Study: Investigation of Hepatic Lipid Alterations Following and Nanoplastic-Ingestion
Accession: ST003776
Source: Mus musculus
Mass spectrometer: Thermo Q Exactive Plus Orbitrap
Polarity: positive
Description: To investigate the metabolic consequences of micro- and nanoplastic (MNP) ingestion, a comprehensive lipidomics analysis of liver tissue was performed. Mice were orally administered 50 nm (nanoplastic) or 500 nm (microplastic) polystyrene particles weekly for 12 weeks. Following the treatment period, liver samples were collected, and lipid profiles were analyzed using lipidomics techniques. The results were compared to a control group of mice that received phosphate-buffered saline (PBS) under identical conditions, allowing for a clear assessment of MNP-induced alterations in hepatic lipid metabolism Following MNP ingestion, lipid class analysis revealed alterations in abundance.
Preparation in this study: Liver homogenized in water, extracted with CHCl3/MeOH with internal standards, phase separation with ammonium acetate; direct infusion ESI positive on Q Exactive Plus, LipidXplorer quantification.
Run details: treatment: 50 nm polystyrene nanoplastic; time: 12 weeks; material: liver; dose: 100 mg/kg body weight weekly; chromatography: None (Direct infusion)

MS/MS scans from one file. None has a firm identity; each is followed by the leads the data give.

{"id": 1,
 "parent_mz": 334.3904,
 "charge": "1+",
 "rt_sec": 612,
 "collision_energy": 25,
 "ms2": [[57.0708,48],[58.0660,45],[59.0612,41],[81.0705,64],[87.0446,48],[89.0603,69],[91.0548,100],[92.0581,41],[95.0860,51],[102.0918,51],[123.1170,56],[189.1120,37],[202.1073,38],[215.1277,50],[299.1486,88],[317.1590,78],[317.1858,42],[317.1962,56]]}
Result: Small ions: 102.0918 C5H12NO+, 95.0860 C7H11+, 91.0548 C7H7+, 89.0603 C4H9O2+, 87.0446 C4H7O2+, 81.0705 C6H9+, 59.0612 C2H7N2+, 58.0660 C3H8N+. Often a marker: 91.0548 (benzyl or tropylium), 89.0603 (polyethylene glycol unit); isomers are possible.

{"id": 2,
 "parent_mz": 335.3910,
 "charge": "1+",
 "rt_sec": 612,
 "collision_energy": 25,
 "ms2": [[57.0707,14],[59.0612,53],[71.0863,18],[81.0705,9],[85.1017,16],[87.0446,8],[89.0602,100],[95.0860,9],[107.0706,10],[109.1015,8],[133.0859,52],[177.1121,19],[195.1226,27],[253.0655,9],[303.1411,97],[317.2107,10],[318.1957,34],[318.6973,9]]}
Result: Small ions: 109.1015 C8H13+, 107.0706 C4H11O3+, 95.0860 C7H11+, 89.0602 C4H9O2+, 87.0446 C4H7O2+, 85.1017 C6H13+, 81.0705 C6H9+, 71.0863 C5H11+, 59.0612 C2H7N2+, 57.0707 C4H9+. Often a marker: 89.0602 (polyethylene glycol unit); isomers are possible.

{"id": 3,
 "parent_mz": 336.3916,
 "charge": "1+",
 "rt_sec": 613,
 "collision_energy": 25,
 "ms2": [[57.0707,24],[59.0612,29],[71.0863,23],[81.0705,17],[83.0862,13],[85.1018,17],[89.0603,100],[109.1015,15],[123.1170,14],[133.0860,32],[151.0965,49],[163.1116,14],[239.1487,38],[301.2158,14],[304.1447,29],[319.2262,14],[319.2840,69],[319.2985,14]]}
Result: Small ions: 109.1015 C8H13+, 89.0603 C4H9O2+, 85.1018 C6H13+, 83.0862 C6H11+, 81.0705 C6H9+, 71.0863 C5H11+, 59.0612 C2H7N2+, 57.0707 C4H9+. Often a marker: 89.0603 (polyethylene glycol unit); isomers are possible.

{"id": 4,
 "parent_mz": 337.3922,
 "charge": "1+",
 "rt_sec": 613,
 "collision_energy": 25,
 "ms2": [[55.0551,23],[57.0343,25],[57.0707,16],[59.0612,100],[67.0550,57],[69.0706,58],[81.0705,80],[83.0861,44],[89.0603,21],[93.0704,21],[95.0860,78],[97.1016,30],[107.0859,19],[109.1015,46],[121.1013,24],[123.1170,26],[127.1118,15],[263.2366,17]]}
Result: Small ions: 109.1015 C8H13+, 107.0859 C8H11+, 97.1016 C7H13+, 95.0860 C7H11+, 93.0704 C7H9+, 89.0603 C4H9O2+, 83.0861 C6H11+, 81.0705 C6H9+, 69.0706 C5H9+, 67.0550 C5H7+, 59.0612 C2H7N2+, 57.0707 C4H9+, 57.0343 C3H5O+. Often a marker: 89.0603 (polyethylene glycol unit); isomers are possible.

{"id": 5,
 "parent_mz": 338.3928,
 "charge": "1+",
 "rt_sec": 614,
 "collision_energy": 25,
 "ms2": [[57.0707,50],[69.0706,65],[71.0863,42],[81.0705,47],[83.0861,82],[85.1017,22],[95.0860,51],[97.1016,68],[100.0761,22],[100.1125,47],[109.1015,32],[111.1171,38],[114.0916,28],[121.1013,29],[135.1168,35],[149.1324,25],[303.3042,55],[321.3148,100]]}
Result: Small ions: 109.1015 C8H13+, 100.1125 C6H14N+, 100.0761 C5H10NO+, 97.1016 C7H13+, 95.0860 C7H11+, 85.1017 C6H13+, 83.0861 C6H11+, 81.0705 C6H9+, 71.0863 C5H11+, 69.0706 C5H9+, 57.0707 C4H9+.

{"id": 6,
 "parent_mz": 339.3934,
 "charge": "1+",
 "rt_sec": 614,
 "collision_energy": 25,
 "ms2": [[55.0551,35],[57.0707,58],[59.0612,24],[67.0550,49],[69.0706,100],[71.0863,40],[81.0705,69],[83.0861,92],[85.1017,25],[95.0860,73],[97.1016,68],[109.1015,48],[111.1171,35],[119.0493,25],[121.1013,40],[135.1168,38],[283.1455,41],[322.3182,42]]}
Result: Small ions: 109.1015 C8H13+, 97.1016 C7H13+, 95.0860 C7H11+, 85.1017 C6H13+, 83.0861 C6H11+, 81.0705 C6H9+, 71.0863 C5H11+, 69.0706 C5H9+, 67.0550 C5H7+, 59.0612 C2H7N2+, 57.0707 C4H9+.

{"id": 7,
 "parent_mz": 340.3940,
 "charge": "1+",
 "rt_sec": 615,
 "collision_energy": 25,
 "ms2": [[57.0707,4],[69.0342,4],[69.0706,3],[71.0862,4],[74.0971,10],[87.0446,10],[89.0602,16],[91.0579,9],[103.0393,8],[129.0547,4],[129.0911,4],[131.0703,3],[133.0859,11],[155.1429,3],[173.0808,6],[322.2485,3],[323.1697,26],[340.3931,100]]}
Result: Small ions: 103.0393 C4H7O3+, 89.0602 C4H9O2+, 87.0446 C4H7O2+, 74.0971 C4H12N+, 71.0862 C5H11+, 69.0706 C5H9+, 69.0342 C4H5O+, 57.0707 C4H9+. Often a marker: 89.0602 (polyethylene glycol unit); isomers are possible.

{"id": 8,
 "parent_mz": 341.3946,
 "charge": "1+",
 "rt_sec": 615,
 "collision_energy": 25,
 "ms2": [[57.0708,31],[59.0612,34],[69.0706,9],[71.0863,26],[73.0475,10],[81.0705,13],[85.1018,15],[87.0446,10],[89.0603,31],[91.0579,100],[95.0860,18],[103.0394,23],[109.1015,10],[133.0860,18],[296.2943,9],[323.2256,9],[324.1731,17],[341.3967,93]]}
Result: Small ions: 109.1015 C8H13+, 103.0394 C4H7O3+, 95.0860 C7H11+, 89.0603 C4H9O2+, 87.0446 C4H7O2+, 85.1018 C6H13+, 81.0705 C6H9+, 71.0863 C5H11+, 69.0706 C5H9+, 59.0612 C2H7N2+, 57.0708 C4H9+. Often a marker: 89.0603 (polyethylene glycol unit); isomers are possible.

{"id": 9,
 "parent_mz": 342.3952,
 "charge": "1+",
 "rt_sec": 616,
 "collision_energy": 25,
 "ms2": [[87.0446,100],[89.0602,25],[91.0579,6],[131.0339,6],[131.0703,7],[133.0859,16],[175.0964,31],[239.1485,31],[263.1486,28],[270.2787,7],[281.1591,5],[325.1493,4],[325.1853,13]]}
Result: Small ions: 89.0602 C4H9O2+, 87.0446 C4H7O2+. Often a marker: 89.0602 (polyethylene glycol unit); isomers are possible.

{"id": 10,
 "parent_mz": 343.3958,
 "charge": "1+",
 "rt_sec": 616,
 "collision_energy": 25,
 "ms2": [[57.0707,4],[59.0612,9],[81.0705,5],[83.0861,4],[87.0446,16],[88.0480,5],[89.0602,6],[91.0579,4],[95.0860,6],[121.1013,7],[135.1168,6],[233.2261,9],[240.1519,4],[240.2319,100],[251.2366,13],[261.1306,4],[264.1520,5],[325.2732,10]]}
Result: Small ions: 95.0860 C7H11+, 89.0602 C4H9O2+, 87.0446 C4H7O2+, 81.0705 C6H9+, 59.0612 C2H7N2+.

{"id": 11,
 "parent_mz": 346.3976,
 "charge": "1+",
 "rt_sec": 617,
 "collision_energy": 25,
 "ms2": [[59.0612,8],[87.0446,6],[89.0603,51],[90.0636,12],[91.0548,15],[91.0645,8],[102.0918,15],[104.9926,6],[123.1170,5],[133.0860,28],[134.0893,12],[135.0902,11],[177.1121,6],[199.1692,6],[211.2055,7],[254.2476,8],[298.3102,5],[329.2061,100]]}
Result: Small ions: 102.0918 C5H12NO+, 91.0548 C7H7+, 89.0603 C4H9O2+, 87.0446 C4H7O2+, 59.0612 C2H7N2+. Often a marker: 89.0603 (polyethylene glycol unit); isomers are possible.

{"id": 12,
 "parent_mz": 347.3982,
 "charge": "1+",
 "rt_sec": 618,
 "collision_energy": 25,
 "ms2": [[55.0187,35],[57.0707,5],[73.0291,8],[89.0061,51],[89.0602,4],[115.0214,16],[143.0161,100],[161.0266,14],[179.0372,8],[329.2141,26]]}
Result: Small ions: 73.0291 C3H5O2+, 57.0707 C4H9+, 55.0187 C3H3O+.

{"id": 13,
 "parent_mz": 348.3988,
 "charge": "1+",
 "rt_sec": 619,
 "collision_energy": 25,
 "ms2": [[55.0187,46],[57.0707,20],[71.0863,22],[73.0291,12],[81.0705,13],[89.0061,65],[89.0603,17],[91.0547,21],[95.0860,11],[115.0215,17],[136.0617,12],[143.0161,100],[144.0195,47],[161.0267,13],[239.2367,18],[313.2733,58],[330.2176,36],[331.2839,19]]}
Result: Small ions: 95.0860 C7H11+, 91.0547 C7H7+, 89.0603 C4H9O2+, 81.0705 C6H9+, 73.0291 C3H5O2+, 71.0863 C5H11+, 57.0707 C4H9+. Often a marker: 91.0547 (benzyl or tropylium), 89.0603 (polyethylene glycol unit); isomers are possible.

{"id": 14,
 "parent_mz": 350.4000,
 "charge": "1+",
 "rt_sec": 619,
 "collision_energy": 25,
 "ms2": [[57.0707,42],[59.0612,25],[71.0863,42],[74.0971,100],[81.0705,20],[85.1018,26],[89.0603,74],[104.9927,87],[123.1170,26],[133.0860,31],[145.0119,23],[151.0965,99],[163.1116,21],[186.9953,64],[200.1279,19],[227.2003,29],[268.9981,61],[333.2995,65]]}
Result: Small ions: 89.0603 C4H9O2+, 85.1018 C6H13+, 81.0705 C6H9+, 74.0971 C4H12N+, 71.0863 C5H11+, 59.0612 C2H7N2+, 57.0707 C4H9+. Often a marker: 89.0603 (polyethylene glycol unit); isomers are possible.

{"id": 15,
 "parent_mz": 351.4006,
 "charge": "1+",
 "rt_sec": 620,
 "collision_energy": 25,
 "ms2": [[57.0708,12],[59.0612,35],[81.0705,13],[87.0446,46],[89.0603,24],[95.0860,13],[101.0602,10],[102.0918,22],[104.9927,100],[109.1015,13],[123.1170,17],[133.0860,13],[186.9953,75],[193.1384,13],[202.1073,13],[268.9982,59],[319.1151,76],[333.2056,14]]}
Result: Small ions: 109.1015 C8H13+, 102.0918 C5H12NO+, 101.0602 C5H9O2+, 95.0860 C7H11+, 89.0603 C4H9O2+, 87.0446 C4H7O2+, 81.0705 C6H9+, 59.0612 C2H7N2+. Often a marker: 89.0603 (polyethylene glycol unit); isomers are possible.

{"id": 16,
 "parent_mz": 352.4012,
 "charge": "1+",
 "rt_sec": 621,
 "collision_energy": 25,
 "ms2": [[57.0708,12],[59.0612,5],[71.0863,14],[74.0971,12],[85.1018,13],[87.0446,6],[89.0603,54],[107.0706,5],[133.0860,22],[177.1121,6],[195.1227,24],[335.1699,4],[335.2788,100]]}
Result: Small ions: 89.0603 C4H9O2+, 87.0446 C4H7O2+, 85.1018 C6H13+, 74.0971 C4H12N+, 71.0863 C5H11+. Often a marker: 89.0603 (polyethylene glycol unit); isomers are possible.

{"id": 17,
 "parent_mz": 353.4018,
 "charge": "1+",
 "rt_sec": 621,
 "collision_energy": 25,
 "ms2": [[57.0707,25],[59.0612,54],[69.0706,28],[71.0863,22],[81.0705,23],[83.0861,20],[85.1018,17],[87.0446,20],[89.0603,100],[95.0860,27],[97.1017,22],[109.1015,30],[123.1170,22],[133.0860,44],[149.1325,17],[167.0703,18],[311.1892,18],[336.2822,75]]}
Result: Small ions: 109.1015 C8H13+, 97.1017 C7H13+, 95.0860 C7H11+, 89.0603 C4H9O2+, 87.0446 C4H7O2+, 85.1018 C6H13+, 83.0861 C6H11+, 81.0705 C6H9+, 71.0863 C5H11+, 69.0706 C5H9+, 59.0612 C2H7N2+, 57.0707 C4H9+. Often a marker: 89.0603 (polyethylene glycol unit); isomers are possible.

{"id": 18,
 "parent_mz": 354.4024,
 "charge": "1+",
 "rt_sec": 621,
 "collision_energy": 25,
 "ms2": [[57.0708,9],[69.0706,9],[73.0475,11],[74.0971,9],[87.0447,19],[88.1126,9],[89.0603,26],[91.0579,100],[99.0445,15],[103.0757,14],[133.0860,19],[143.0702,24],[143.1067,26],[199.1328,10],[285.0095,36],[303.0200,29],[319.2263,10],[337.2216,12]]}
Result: Small ions: 103.0757 C5H11O2+, 99.0445 C5H7O2+, 89.0603 C4H9O2+, 88.1126 C5H14N+, 87.0447 C4H7O2+, 74.0971 C4H12N+, 69.0706 C5H9+. Often a marker: 89.0603 (polyethylene glycol unit); isomers are possible.

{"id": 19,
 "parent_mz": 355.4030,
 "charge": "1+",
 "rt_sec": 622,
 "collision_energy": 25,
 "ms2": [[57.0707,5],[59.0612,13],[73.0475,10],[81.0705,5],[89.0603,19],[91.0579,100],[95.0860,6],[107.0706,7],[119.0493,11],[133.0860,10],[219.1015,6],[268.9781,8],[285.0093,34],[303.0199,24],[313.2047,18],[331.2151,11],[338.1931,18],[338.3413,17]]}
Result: Small ions: 107.0706 C4H11O3+, 95.0860 C7H11+, 89.0603 C4H9O2+, 59.0612 C2H7N2+, 57.0707 C4H9+. Often a marker: 89.0603 (polyethylene glycol unit); isomers are possible.

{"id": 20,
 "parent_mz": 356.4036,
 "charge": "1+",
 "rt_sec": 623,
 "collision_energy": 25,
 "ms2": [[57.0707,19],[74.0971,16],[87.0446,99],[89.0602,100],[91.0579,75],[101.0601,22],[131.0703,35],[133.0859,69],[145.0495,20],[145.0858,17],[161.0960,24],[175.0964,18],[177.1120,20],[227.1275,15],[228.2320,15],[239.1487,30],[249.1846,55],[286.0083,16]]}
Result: Small ions: 101.0601 C5H9O2+, 89.0602 C4H9O2+, 87.0446 C4H7O2+, 74.0971 C4H12N+, 57.0707 C4H9+. Often a marker: 89.0602 (polyethylene glycol unit); isomers are possible.

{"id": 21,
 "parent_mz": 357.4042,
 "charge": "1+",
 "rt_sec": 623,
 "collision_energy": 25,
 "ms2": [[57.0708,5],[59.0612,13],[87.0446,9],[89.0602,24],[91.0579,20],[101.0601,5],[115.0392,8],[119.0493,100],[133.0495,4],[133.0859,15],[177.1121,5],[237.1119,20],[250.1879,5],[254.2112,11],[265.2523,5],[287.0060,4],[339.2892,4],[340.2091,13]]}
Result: Small ions: 89.0602 C4H9O2+, 87.0446 C4H7O2+, 59.0612 C2H7N2+. Often a marker: 89.0602 (polyethylene glycol unit); isomers are possible.

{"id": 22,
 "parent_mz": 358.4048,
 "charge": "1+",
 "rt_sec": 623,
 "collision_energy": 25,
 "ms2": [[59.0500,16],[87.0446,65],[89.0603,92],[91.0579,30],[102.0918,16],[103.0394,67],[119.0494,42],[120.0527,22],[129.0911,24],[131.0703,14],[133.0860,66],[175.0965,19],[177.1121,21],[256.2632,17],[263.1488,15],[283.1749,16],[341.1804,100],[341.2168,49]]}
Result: Small ions: 103.0394 C4H7O3+, 102.0918 C5H12NO+, 89.0603 C4H9O2+, 87.0446 C4H7O2+, 59.0500 C3H7O+. Often a marker: 89.0603 (polyethylene glycol unit); isomers are possible.

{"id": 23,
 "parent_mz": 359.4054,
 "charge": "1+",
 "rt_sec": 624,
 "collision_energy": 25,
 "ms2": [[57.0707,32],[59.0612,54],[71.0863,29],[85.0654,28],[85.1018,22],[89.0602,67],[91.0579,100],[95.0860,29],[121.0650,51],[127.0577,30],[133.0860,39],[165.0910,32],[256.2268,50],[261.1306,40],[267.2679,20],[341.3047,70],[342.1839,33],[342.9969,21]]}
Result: Small ions: 95.0860 C7H11+, 89.0602 C4H9O2+, 85.1018 C6H13+, 85.0654 C5H9O+, 71.0863 C5H11+, 59.0612 C2H7N2+, 57.0707 C4H9+. Often a marker: 89.0602 (polyethylene glycol unit); isomers are possible.

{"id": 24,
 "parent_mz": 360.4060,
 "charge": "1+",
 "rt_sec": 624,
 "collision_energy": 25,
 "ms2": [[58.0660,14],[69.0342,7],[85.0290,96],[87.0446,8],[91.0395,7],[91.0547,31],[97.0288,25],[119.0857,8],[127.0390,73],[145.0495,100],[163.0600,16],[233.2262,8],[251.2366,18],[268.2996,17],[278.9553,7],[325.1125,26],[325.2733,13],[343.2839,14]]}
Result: Small ions: 97.0288 C5H5O2+, 91.0547 C7H7+, 91.0395 C3H7O3+, 87.0446 C4H7O2+, 85.0290 C4H5O2+, 69.0342 C4H5O+, 58.0660 C3H8N+. Often a marker: 91.0547 (benzyl or tropylium); isomers are possible.

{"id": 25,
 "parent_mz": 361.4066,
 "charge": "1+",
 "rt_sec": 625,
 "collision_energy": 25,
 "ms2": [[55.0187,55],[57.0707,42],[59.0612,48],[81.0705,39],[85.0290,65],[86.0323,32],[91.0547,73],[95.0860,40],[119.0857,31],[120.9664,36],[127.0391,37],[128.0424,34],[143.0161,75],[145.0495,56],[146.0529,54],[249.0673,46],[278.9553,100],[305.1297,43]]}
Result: Small ions: 95.0860 C7H11+, 91.0547 C7H7+, 85.0290 C4H5O2+, 81.0705 C6H9+, 59.0612 C2H7N2+, 57.0707 C4H9+. Often a marker: 91.0547 (benzyl or tropylium); isomers are possible.
